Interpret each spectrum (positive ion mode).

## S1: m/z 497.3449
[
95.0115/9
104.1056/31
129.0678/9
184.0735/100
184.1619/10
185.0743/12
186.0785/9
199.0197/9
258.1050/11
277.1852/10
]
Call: Best ion formula, uncertain: C24H51NO7P+. The selected precursor is its M+1 isotope peak. Estimated probability 0.64. Retention time: 338 s.

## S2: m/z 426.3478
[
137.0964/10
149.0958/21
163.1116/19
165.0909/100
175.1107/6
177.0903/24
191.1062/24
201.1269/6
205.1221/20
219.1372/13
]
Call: Small ions: 163.1116 C11H15O+, 149.0958 C10H13O+, 137.0964 C9H13O+. No confident formula. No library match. Retention time: 456 s.

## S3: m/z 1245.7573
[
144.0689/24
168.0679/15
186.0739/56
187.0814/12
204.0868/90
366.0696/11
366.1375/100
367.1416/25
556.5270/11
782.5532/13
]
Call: Best ion formula, uncertain: C60H111N2O24+. The selected precursor is its M+2 isotope peak. Estimated probability 0.51. Retention time: 366 s.

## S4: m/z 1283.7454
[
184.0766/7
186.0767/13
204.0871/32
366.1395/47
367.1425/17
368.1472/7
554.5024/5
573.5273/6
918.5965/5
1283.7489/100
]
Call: No confident formula. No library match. Retention time: 351 s.

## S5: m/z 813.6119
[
146.9813/23
184.0732/100 C5H15NO4P+
185.0752/11
605.5488/6
627.5284/8
628.5270/5 C40H70NO4+ loss of C5H16NO4P
751.5311/7 C42H76N2O7P+ loss of C3H10O
752.5273/5
810.6022/6
811.5983/8
]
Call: Best ion formula, uncertain: C45H86N2O8P+. Retention time: 357 s.

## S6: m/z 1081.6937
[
144.0640/13 C6H10NO3+
186.0764/28 C8H12NO4+
204.0867/100 C8H14NO5+
205.0895/14
247.2437/15
264.2679/35 C18H34N+
265.2700/10
366.1383/25 C14H24NO10+
518.4930/21 C34H64NO2+
536.5040/28
]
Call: Best ion formula, uncertain: C54H101N2O19+. This ion alone may not settle the call. Estimated probability 0.61. Retention time: 395 s.

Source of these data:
Organism: Mus musculus
MS platform: impact
Sample metadata: material: feces; genotype: ApoE knockout
Title: ApoE-Knockout Mice Hypoxia Antibiotics
Keywords: Fecal, Mouse, Hypoxia
